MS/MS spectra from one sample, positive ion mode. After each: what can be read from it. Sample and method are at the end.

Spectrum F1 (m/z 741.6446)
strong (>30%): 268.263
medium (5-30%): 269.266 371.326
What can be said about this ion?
Ion formula probably C42H85N4O6+. (p = 0.81). Retention time: 4.9 min.
Possible structures for C21H42N2O3 [2M+H]+ (probability): 30% Myristamidopropyl betaine, CCCCCCCCCCCCCC(=O)NCCC[N+](C)(C)CC(=O)[O-]; 70% not listed
Peaks: 268.263: C17H34NO+; 371.326: C21H43N2O3+

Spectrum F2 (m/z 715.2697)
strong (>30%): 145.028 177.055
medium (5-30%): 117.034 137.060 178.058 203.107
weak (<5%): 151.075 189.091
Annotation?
Ion formula probably C40H43O12+. Class: Dibenzylbutane lignans. (p = 0.88). Retention time: 4.9 min.
Peaks: 117.034: C8H5O+; 137.060: C8H9O2+; 145.028: C9H5O2+; 151.075: C9H11O2+; 177.055: C10H9O3+; 189.091: C12H13O2+; 203.107: C13H15O2+

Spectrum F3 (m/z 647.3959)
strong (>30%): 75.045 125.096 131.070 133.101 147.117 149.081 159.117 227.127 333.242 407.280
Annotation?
Fragments with one fitting formula: 159.117 C12H15+, 147.117 C11H15+, 133.101 C10H13+, 131.070 C6H11O3+, 125.096 C8H13O+, 75.045 C3H7O2+. Candidate ion formulas, none certain: C40H55O7+, score 0.30. Retention time: 4.9 min.

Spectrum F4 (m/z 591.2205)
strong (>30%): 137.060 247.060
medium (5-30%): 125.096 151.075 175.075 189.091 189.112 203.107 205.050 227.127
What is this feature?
Fragments with one fitting formula: 125.096 C8H13O+. Candidate ion formulas, none certain: C31H36NaO10+, score 0.14; C33H35O10+, score 0.13. Retention time: 4.9 min.

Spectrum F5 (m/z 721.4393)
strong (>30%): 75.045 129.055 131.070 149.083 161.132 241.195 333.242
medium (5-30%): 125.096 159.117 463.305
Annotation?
Fragments with one fitting formula: 161.132 C12H17+, 159.117 C12H15+, 131.070 C6H11O3+, 129.055 C6H9O3+, 125.096 C8H13O+, 75.045 C3H7O2+. Retention time: 4.9 min.

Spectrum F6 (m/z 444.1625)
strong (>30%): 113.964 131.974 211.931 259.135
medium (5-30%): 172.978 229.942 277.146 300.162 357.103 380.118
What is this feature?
Reads as iron adduct ion (FeC18H34N3O4S+). (p = 0.55). Retention time: 4.9 min.

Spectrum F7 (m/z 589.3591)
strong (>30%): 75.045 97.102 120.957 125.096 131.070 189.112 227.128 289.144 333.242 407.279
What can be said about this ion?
Likely formula C30H52O11 ([M+H]+, ion C30H53O11+). A better scan would help confirm this. (p = 0.79). Retention time: 5.0 min.
Peaks: 75.045: C3H7O2+; 97.102: C7H13+; 125.096: C8H13O+; 131.070: C6H11O3+; 189.112: C9H17O4+; 227.128: C12H19O4+; 289.144: C17H21O4+; 333.242: C21H33O3+; 407.279: C24H39O5+

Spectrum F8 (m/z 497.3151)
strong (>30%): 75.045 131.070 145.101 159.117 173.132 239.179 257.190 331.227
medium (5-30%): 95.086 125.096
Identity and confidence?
Fragments with one fitting formula: 173.132 C13H17+, 159.117 C12H15+, 145.101 C11H13+, 131.070 C6H11O3+, 125.096 C8H13O+, 95.086 C7H11+, 75.045 C3H7O2+. Candidate ion formulas, none certain: C26H46N2O5P+, score 0.11. Retention time: 5.0 min.

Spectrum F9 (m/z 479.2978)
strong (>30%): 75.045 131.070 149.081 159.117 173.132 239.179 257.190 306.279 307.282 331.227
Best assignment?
Ion formula probably C25H44NaO7+. The call may need more than this one scan. (p = 0.63). Retention time: 5.0 min.
Peaks: 75.045: C3H7O2+; 131.070: C6H11O3+; 149.081: C6H13O4+; 159.117: C12H15+; 173.132: C13H17+; 239.179: C18H23+; 257.190: C18H25O+

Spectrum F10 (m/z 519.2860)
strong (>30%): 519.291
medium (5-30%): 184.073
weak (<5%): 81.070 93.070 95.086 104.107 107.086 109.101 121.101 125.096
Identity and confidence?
Fragments with one fitting formula: 125.096 C8H13O+, 121.101 C9H13+, 109.101 C8H13+, 107.086 C8H11+, 104.107 C5H14NO+, 95.086 C7H11+, 93.070 C7H9+, 81.070 C6H9+. Candidate ion formulas, none certain: C31H39N2O5+, score 0.16. Retention time: 5.0 min.

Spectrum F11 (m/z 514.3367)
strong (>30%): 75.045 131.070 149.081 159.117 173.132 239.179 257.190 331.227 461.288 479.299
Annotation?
Likely formula C27H44O8 ([M+NH4]+, ion C27H48NO8+). (p = 0.77). Retention time: 5.0 min.
Peaks: 75.045: C3H7O2+; 131.070: C6H11O3+; 149.081: C6H13O4+; 159.117: C12H15+; 173.132: C13H17+; 239.179: C18H23+; 257.190: C18H25O+; 461.288: C27H41O6+; 479.299: C27H43O7+

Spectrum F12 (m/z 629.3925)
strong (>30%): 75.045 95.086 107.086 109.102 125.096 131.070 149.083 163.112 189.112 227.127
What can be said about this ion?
Fragments with one fitting formula: 131.070 C6H11O3+, 125.096 C8H13O+, 109.102 C8H13+, 107.086 C8H11+, 95.086 C7H11+, 75.045 C3H7O2+. Candidate ion formulas, none certain: C33H57O11+, score 0.10. Retention time: 5.0 min.

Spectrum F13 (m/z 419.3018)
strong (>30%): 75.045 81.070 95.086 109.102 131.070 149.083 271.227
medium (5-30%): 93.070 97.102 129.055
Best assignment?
Likely formula C22H42O7 ([M+H]+, ion C22H43O7+). (p = 0.76). Retention time: 5.1 min.
Peaks: 75.045: C3H7O2+; 81.070: C6H9+; 93.070: C7H9+; 95.086: C7H11+; 97.102: C7H13+; 109.102: C8H13+; 129.055: C6H9O3+; 131.070: C6H11O3+; 271.227: C16H31O3+

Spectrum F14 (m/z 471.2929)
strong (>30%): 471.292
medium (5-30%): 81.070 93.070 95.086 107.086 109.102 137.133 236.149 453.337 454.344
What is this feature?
Possibly a dimer of the ion at 236.149. Fragments with one fitting formula: 137.133 C10H17+, 109.102 C8H13+, 107.086 C8H11+, 95.086 C7H11+, 93.070 C7H9+, 81.070 C6H9+. Retention time: 5.1 min.

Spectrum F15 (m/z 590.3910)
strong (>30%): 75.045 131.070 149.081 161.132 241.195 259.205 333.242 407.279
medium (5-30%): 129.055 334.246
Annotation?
Fragments with one fitting formula: 161.132 C12H17+, 131.070 C6H11O3+, 129.055 C6H9O3+, 75.045 C3H7O2+. Retention time: 5.1 min.

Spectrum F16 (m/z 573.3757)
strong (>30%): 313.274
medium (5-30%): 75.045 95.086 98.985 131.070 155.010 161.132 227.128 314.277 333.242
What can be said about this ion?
Fragments with one fitting formula: 161.132 C12H17+, 131.070 C6H11O3+, 95.086 C7H11+, 75.045 C3H7O2+. Candidate ion formulas, none certain: C32H54NaO7+, score 0.40. Retention time: 5.1 min.

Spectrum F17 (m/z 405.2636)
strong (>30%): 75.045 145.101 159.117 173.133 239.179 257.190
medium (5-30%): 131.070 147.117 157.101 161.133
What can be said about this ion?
[M+H]+ of C24H36O5; best candidate, uncertain: lovastatin, CCC(C)C(=O)OC1CC(C)C=C2C=CC(C)C(CCC3CC(O)CC(=O)O3)C21. (p = 0.70). Retention time: 5.1 min.
Possible structures for C24H36O5 [M+H]+ (probability): 70% lovastatin, CCC(C)C(=O)OC1CC(C)C=C2C=CC(C)C(CCC3CC(O)CC(=O)O3)C21; 30% not listed
Peaks: 75.045: C3H7O2+; 131.070: C6H11O3+; 145.101: C11H13+; 147.117: C11H15+; 157.101: C12H13+; 159.117: C12H15+; 161.133: C12H17+; 173.133: C13H17+; 239.179: C18H23+; 257.190: C18H25O+

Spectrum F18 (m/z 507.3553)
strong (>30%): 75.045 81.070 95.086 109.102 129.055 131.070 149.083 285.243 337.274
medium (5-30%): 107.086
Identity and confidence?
Fragments with one fitting formula: 131.070 C6H11O3+, 129.055 C6H9O3+, 109.102 C8H13+, 107.086 C8H11+, 95.086 C7H11+, 81.070 C6H9+, 75.045 C3H7O2+. Retention time: 5.2 min.

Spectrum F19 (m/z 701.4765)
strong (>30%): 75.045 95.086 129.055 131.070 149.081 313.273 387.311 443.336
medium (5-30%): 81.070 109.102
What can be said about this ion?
Fragments with one fitting formula: 131.070 C6H11O3+, 129.055 C6H9O3+, 109.102 C8H13+, 95.086 C7H11+, 81.070 C6H9+, 75.045 C3H7O2+. Candidate ion formulas, none certain: C45H65O6+, score 0.39. Retention time: 5.2 min.

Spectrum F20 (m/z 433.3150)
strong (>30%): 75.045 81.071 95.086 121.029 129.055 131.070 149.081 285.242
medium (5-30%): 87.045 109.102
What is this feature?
Ion formula probably C23H45O7+. (p = 0.63). Retention time: 5.2 min.
Peaks: 75.045: C3H7O2+; 81.071: C6H9+; 87.045: C4H7O2+; 95.086: C7H11+; 109.102: C8H13+; 121.029: C7H5O2+; 129.055: C6H9O3+; 131.070: C6H11O3+; 149.081: C6H13O4+; 285.242: C17H33O3+

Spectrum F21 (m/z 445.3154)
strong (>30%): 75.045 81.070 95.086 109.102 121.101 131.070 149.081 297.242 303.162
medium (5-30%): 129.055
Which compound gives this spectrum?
Likely formula C24H44O7 ([M+H]+, ion C24H45O7+). (p = 0.76). Retention time: 5.2 min.
Peaks: 75.045: C3H7O2+; 81.070: C6H9+; 95.086: C7H11+; 109.102: C8H13+; 121.101: C9H13+; 129.055: C6H9O3+; 131.070: C6H11O3+; 149.081: C6H13O4+; 297.242: C18H33O3+

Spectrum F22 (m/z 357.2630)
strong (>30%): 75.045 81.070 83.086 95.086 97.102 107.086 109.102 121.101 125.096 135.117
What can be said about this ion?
Ion formula probably C20H37O5+. This ion alone may not settle the call. (p = 0.73). Retention time: 5.2 min.
Peaks: 75.045: C3H7O2+; 81.070: C6H9+; 83.086: C6H11+; 95.086: C7H11+; 97.102: C7H13+; 107.086: C8H11+; 109.102: C8H13+; 121.101: C9H13+; 125.096: C8H13O+; 135.117: C10H15+

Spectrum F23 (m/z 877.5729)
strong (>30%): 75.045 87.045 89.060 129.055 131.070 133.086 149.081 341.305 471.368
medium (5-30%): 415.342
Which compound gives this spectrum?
Ion formula probably C42H85O18+. (p = 0.58). Retention time: 5.2 min.
Possible structures for C42H84O18 [M+H]+ (probability): 29% CCCCCCCCCCCCCCCCCC(=O)OCC(O)COCC(O)COCC(O)COCC(O)COCC(O)COCC(O)COCC(O)COCC(O)CO; 71% not listed
Peaks: 75.045: C3H7O2+; 87.045: C4H7O2+; 89.060: C4H9O2+; 129.055: C6H9O3+; 131.070: C6H11O3+; 133.086: C6H13O3+; 149.081: C6H13O4+; 341.305: C21H41O3+; 415.342: C24H47O5+; 471.368: C27H51O6+

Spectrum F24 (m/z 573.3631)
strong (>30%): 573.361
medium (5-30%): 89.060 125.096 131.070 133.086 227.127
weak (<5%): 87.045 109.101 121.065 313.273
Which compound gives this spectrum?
Candidate ion formulas, none certain: C30H53O10+, score 0.79. Top candidate: [M+H]+ of C30H52O10. Assuming C30H53O10+: fragments: 313.273 C19H37O3+, 227.127 C12H19O4+, 133.086 C6H13O3+, 131.070 C6H11O3+, 125.096 C8H13O+, 121.065 C8H9O+, 109.101 C8H13+, 89.060 C4H9O2+, 87.045 C4H7O2+. Retention time: 5.2 min.

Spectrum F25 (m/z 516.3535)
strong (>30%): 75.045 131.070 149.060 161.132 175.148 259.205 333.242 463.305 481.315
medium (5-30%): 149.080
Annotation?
Ion formula probably C27H50NO8+. This ion alone may not settle the call. (p = 0.80). Retention time: 5.2 min.
Peaks: 75.045: C3H7O2+; 131.070: C6H11O3+; 149.060: C9H9O2+; 149.080: C6H13O4+; 161.132: C12H17+; 175.148: C13H19+; 259.205: C18H27O+; 463.305: C27H43O6+; 481.315: C27H45O7+

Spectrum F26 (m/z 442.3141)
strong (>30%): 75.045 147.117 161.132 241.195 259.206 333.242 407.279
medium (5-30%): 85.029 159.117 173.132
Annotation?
Fragments with one fitting formula: 173.132 C13H17+, 161.132 C12H17+, 159.117 C12H15+, 147.117 C11H15+, 85.029 C4H5O2+, 75.045 C3H7O2+. Candidate ion formulas, none certain: C24H44NO6+, score 0.11. Retention time: 5.2 min.

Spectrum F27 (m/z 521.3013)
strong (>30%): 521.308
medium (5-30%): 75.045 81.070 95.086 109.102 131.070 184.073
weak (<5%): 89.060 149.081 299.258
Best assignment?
Fragments with one fitting formula: 131.070 C6H11O3+, 109.102 C8H13+, 95.086 C7H11+, 89.060 C4H9O2+, 81.070 C6H9+, 75.045 C3H7O2+. Candidate ion formulas, none certain: C29H46O6P+, score 0.27. Retention time: 5.2 min.

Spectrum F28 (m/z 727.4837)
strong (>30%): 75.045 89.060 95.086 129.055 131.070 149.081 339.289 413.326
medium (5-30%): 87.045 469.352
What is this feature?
Fragments with one fitting formula: 131.070 C6H11O3+, 129.055 C6H9O3+, 95.086 C7H11+, 89.060 C4H9O2+, 87.045 C4H7O2+, 75.045 C3H7O2+. Retention time: 5.2 min.

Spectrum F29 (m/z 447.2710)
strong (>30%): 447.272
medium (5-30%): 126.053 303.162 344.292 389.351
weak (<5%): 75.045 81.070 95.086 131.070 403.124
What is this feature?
Fragments with one fitting formula: 131.070 C6H11O3+, 95.086 C7H11+, 81.070 C6H9+, 75.045 C3H7O2+. Retention time: 5.3 min.

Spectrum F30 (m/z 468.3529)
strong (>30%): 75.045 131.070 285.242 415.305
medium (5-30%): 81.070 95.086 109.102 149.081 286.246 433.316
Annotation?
The ion is C23H50NO8+. This ion alone may not settle the call. (p = 0.92). Retention time: 5.3 min.
Peaks: 75.045: C3H7O2+; 81.070: C6H9+; 95.086: C7H11+; 109.102: C8H13+; 131.070: C6H11O3+; 149.081: C6H13O4+; 415.305: C23H43O6+; 433.316: C23H45O7+

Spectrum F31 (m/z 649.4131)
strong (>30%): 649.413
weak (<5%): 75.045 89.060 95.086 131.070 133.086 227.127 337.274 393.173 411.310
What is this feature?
Fragments with one fitting formula: 133.086 C6H13O3+, 131.070 C6H11O3+, 95.086 C7H11+, 89.060 C4H9O2+, 75.045 C3H7O2+. Retention time: 5.3 min.

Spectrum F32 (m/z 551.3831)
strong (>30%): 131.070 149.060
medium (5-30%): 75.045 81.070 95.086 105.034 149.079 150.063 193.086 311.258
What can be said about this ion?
Fragments with one fitting formula: 131.070 C6H11O3+, 95.086 C7H11+, 81.070 C6H9+, 75.045 C3H7O2+. Candidate ion formulas, none certain: C34H51N2O4+, score 0.11. Retention time: 5.3 min.

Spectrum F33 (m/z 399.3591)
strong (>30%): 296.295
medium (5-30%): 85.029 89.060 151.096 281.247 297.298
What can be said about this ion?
Likely pendecamaine, CCCCCCCCCCCCCCCC(=O)NCCC[N+](C)(C)CC(=O)[O-] or a close isomer (C23H46N2O3, [M+H]+). Class: Carboxylic acids and derivatives. (p = 0.76). Retention time: 5.3 min.
Possible structures for C23H46N2O3 [M+H]+ (probability): 76% pendecamaine, CCCCCCCCCCCCCCCC(=O)NCCC[N+](C)(C)CC(=O)[O-]; 24% not listed
Peaks: 85.029: C4H5O2+; 281.247: C18H33O2+; 296.295: C19H38NO+

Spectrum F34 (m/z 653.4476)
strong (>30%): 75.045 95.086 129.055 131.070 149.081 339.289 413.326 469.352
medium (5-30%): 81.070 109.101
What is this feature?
Fragments with one fitting formula: 131.070 C6H11O3+, 129.055 C6H9O3+, 109.101 C8H13+, 95.086 C7H11+, 81.070 C6H9+, 75.045 C3H7O2+. Candidate ion formulas, none certain: C34H61N4O8+, score 0.20. Retention time: 5.3 min.

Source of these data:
Listed for the study as a whole: Homo sapiens, environmental samples
Instrument: Orbitrap (Q-Exactive)
Preparation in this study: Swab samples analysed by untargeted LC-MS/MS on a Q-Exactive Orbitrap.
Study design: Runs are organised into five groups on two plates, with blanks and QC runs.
Material: swab
